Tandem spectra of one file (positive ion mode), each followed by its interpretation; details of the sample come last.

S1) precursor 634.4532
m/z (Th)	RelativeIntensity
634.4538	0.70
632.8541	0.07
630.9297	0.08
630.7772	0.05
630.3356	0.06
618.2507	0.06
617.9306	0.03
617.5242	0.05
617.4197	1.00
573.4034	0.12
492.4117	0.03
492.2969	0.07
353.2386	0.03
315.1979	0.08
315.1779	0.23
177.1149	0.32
Best ion formula, uncertain: C33H64NO10+. This scan alone may not settle the call. It comes off at 4.7 min.

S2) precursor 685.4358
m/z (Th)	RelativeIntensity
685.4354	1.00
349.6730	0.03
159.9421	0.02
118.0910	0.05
Composition C42H63NaO4P+; not identified further. Another ion of the same compound would help confirm this. It comes off at 6.9 min.

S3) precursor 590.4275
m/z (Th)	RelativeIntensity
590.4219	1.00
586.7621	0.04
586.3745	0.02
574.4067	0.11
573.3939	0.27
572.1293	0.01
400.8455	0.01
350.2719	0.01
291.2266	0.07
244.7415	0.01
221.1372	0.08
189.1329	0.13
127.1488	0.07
Best ion formula, uncertain: C31H60NO9+. This scan alone may not settle the call. It comes off at 4.7 min.

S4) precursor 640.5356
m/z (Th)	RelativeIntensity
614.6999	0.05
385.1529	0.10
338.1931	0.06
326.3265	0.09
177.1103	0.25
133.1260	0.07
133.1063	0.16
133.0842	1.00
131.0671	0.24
Best ion formula, uncertain: C34H74NO9+. This scan alone may not settle the call. Some main peaks are unassigned, so the spectrum may be mixed. It comes off at 6.6 min.

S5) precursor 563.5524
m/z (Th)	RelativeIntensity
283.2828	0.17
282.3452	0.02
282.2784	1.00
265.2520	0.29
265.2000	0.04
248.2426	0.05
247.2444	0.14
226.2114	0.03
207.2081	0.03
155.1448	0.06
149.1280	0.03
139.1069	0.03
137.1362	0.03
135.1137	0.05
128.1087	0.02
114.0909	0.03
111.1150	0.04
Composition C36H71N2O2+; not identified further. This scan alone may not settle the call. It comes off at 5.2 min.
Peaks:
m/z 135.1137 C5H15N2O2+
m/z 265.2520 C18H33O+
m/z 282.2784 C18H36NO+

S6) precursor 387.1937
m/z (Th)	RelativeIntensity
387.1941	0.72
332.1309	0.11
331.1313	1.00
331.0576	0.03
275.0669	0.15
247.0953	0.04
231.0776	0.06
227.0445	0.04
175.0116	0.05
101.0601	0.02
Mass differences fit C4H8 to 331.1313. Formula candidates: C13H33N4O5P2+ 0.12. It comes off at 3.6 min.

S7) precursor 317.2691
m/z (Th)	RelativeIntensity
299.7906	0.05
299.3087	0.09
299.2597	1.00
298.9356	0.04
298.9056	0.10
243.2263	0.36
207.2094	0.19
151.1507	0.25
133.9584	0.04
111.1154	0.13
A weak lead: MG 15:0, C18H36O4, [M+H]+. It comes off at 4.9 min.
Peaks:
m/z 207.2094 C15H27+
m/z 299.2597 C18H35O3+ (H2O lost)

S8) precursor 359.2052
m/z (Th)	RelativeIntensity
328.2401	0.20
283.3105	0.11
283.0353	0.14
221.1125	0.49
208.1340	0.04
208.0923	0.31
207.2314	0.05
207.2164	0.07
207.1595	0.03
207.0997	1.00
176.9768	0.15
Composition C14H27N6O5+; not identified further. Class: Organonitrogen compounds. This scan alone may not settle the call. It comes off at 5.5 min.
Candidates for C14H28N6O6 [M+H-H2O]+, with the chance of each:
30% COCN(CO)c1nc(N(COC)COC)nc(N(COC)COC)n1
70% none of these
Peaks:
m/z 208.0923 C6H14N3O5+
m/z 221.1125 C8H17N2O5+

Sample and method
Sample origin: Salinispora goodfellowii
MS platform: 6520 Quadrupole Time-of-Flight LC/MS
Time: day 7
Medium: A1 medium
Setting: isolation site: Madeira Islands
Extract: ethyl acetate
Strain: CNY_666
Project: Salinispora chemotyping project
Keywords: salinispora
Accession: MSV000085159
